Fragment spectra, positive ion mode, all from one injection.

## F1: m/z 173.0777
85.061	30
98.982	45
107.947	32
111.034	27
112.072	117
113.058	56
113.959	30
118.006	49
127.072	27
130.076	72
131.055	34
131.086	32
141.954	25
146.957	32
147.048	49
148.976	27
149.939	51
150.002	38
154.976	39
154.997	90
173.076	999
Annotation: Ion formula probably C6H14NaO4+. Another ion of the same compound would help confirm this. Retention 0.5 min.

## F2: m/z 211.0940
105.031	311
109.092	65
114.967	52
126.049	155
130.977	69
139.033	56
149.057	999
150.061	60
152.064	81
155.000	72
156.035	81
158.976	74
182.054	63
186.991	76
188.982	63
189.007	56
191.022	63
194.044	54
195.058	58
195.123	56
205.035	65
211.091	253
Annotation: Ion formula probably C9H16NaO4+. Estimated probability 0.66. Retention 0.5 min.
Peak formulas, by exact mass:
- 105.031: C5H6NaO+ (loss of C4H10O3)
- 149.057: C7H10NaO2+ (loss of C2H6O2)
- 211.091: precursor
Candidates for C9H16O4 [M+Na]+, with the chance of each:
- Butyl ethyl malonate, CCCCOC(=O)CC(=O)OCC: 0.10
- not listed: 0.90

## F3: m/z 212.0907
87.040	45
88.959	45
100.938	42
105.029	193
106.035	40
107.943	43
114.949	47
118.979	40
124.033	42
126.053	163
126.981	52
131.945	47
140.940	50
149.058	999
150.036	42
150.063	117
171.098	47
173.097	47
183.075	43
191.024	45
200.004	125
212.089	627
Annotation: Ion C10H14NO4+, likely [M+NH4]+ of C10H10O4; structure open. Estimated probability 0.75. Retention 0.5 min.
Peak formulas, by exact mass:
- 149.058: C9H9O2+ (loss of CH5NO2)
- 212.089: precursor
Candidates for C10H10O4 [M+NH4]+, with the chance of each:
- 2-formyloxyethyl benzoate, O=COCCOC(=O)c1ccccc1 (in silico): 0.19
- not listed: 0.81

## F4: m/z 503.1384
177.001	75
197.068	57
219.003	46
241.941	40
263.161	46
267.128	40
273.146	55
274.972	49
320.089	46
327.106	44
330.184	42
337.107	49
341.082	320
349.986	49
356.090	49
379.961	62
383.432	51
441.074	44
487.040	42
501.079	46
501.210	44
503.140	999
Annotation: Mass differences fit C6H10O5 to 341.082, C6H8O6 to 327.106. Formula: undetermined. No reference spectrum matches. Retention 0.6 min.

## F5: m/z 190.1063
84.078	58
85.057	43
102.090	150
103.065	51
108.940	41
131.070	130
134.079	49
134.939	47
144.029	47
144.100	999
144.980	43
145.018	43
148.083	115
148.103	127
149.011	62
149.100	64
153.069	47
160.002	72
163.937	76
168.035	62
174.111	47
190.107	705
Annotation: Ion formula probably C8H16NO4+. Estimated probability 0.65. Retention 0.6 min.
Peak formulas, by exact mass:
- 102.090: C5H12NO+ (loss of C3H4O3)
- 131.070: C6H11O3+ (loss of C2H5NO)
- 134.079: C5H12NO3+ (loss of C3H4O)
- 144.100: C7H14NO2+ (loss of CH2O2)
- 190.107: precursor

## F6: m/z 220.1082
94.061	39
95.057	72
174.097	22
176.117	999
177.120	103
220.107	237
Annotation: Ion formula probably C11H14N3O2+. This spectrum alone may not be enough to confirm it. Estimated probability 0.77. Retention 0.7 min.
Peak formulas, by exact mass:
- 176.117: C10H14N3+ (loss of CO2)
- 220.107: precursor

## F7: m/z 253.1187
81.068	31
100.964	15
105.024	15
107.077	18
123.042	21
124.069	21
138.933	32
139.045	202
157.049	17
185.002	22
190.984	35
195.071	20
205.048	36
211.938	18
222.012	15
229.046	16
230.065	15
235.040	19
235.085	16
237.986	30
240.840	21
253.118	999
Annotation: Ion formula probably C12H17N2O4+. A better scan would help confirm this. Retention 0.8 min.

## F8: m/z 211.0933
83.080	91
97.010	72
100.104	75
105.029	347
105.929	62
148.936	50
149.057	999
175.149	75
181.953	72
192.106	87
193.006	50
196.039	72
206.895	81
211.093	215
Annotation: Ion formula probably C9H16NaO4+. A better scan would help confirm this. Estimated probability 0.79. Retention 0.9 min.
Peak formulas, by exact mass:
- 105.029: C5H6NaO+ (loss of C4H10O3)
- 211.093: precursor

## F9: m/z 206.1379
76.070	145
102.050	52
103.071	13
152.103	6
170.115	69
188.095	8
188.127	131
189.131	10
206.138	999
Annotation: Composition C9H20NO4+; not identified further. Estimated probability 0.92. Retention 0.9 min.
Peak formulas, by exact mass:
- 170.115: C9H16NO2+ (loss of 2 H2O)
- 188.127: C9H18NO3+ (loss of H2O)
- 206.138: precursor

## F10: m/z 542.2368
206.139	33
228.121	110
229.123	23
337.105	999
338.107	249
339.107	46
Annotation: Ranked ion formulas (unconfirmed): C27H37NNaO9+ 0.11. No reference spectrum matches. Retention 0.9 min.

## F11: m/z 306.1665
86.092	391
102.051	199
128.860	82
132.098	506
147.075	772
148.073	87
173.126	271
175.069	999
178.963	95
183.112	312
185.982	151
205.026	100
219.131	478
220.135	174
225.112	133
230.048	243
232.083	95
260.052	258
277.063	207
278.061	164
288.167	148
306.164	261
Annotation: Ion formula probably C12H24N3O6+. Estimated probability 0.51. Retention 0.9 min.
Peak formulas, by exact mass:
- 147.075: C5H11N2O3+ (loss of C7H13NO3)
- 148.073: C9H10NO+ (loss of C3H14N2O5)
- 173.126: C8H17N2O2+ (loss of C4H7NO4)
- 175.069: C6H11N2O4+ (loss of C6H13NO2)
- 183.112: C9H15N2O2+ (loss of C3H9NO4)
- 219.131: C9H19N2O4+ (loss of C3H5NO2)
- 306.164: precursor
Candidates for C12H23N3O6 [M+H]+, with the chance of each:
- Ser-Ser-Ile, CCC(C)C(NC(=O)C(CO)NC(=O)C(N)CO)C(=O)O: 0.19
- Ser-Ser-Leu, CC(C)CC(NC(=O)C(CO)NC(=O)C(N)CO)C(=O)O: 0.11
- Leu-Ser-Ser, CC(C)CC(N)C(=O)NC(CO)C(=O)NC(CO)C(=O)O: 0.10
- not listed: 0.60

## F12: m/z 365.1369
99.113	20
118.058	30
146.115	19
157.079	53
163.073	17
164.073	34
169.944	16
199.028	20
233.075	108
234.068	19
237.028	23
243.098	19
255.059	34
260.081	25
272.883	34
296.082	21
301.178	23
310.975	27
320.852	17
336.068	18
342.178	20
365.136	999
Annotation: Composition C20H22NaO5+; not identified further. Another ion of the same compound would help confirm this. Retention 1.0 min.

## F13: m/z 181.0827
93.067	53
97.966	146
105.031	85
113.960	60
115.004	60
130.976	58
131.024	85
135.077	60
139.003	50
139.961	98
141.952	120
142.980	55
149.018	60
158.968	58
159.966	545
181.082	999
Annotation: Composition C8H14NaO3+; not identified further. Another ion of the same compound would help confirm this. Retention 1.1 min.

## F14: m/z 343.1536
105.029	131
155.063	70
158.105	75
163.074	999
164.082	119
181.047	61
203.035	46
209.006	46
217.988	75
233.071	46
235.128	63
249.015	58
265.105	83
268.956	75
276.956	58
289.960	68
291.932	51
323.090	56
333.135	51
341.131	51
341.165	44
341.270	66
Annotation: Likely Di(propylene glycol) dibenzoate, CC(COCC(C)OC(=O)c1ccccc1)OC(=O)c1ccccc1 (C20H22O5, [M+H]+). Estimated probability 0.79. Retention 1.1 min.
Peak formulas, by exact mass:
- 163.074: C10H11O2+ (loss of C10H12O3)
- 181.047: C9H9O4+ (loss of C11H14O)
- 265.105: C14H17O5+ (loss of C6H6)
Candidates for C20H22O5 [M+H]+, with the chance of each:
- Di(propylene glycol) dibenzoate, CC(COCC(C)OC(=O)c1ccccc1)OC(=O)c1ccccc1: 0.79
- 2-(2-benzoyloxypropoxy)propyl benzoate, CC(COC(=O)c1ccccc1)OCC(C)OC(=O)c1ccccc1: 0.06
- not listed: 0.15

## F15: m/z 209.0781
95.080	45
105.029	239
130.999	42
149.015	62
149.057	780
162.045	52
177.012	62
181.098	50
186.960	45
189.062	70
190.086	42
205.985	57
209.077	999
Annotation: Ion formula probably C9H14NaO4+. Estimated probability 0.64. Retention 1.2 min.
Peak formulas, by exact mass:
- 105.029: C5H6NaO+ (loss of C4H8O3)
- 149.057: C7H10NaO2+ (loss of C2H4O2)
- 209.077: precursor

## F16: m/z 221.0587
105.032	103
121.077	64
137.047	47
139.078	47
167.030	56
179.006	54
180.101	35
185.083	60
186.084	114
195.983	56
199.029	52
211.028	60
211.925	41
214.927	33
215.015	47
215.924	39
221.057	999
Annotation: Composition C10H10ClN4+; not identified further. A better scan would help confirm this. Retention 1.4 min.

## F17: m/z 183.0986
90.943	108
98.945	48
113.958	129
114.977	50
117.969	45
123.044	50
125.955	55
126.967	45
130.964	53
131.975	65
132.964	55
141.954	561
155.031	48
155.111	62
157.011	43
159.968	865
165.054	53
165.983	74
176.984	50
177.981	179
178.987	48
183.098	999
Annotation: Likely inorganic or metal-containing ion. Estimated probability 0.80. Retention 1.4 min.

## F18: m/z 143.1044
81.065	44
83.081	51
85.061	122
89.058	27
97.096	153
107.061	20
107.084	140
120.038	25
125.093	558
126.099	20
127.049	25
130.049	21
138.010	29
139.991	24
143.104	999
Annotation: Ion formula probably C6H16NaO2+. Another ion of the same compound would help confirm this. Estimated probability 0.85. Retention 1.5 min.
Peak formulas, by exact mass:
- 125.093: C6H14NaO+ (loss of H2O)
- 143.104: precursor

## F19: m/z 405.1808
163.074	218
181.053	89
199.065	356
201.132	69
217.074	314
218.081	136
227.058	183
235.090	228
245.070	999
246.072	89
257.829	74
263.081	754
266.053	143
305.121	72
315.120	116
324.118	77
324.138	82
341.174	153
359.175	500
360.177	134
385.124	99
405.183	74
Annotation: Ion formula probably C24H25N2O4+. A better scan would help confirm this. Estimated probability 0.79. Retention 1.5 min.
Peak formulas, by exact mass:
- 163.074: C10H11O2+
- 217.074: C15H9N2+ (loss of C9H16O4)
- 218.081: C12H12NO3+ (loss of C12H13NO)
- 245.070: C16H9N2O+ (loss of C8H16O3)
- 263.081: C16H11N2O2+ (loss of C8H14O2)
- 324.118: C19H18NO4+ (loss of C5H7N)
- 324.138: C23H18NO+ (loss of CH7NO3)
- 359.175: C23H23N2O2+ (loss of CH2O2)
- 405.183: precursor

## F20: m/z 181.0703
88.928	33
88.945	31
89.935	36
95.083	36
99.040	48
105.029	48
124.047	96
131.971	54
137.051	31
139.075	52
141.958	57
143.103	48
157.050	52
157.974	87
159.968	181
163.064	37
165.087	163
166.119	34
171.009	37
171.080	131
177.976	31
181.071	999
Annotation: Composition C7H9N4O2+; not identified further. A better scan would help confirm this. Retention 1.6 min.

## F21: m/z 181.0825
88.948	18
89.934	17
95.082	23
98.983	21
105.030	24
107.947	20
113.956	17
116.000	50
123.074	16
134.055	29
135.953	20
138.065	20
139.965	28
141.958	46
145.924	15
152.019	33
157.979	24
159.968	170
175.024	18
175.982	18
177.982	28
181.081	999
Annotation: Likely inorganic or metal-containing ion. A better scan would help confirm this. Estimated probability 0.73. Retention 1.7 min.

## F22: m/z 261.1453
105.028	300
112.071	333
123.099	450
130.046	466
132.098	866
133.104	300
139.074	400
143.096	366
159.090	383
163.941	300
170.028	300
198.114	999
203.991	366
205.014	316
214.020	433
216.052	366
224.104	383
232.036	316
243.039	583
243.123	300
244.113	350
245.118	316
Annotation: Composition C11H21N2O5+; not identified further. A better scan would help confirm this. Retention 1.7 min.

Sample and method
Source: Homo sapiens
Mass spectrometer: maXis
Sample: material: skin; clinical group: healthy
Dataset: DrugMetabolism
Accession: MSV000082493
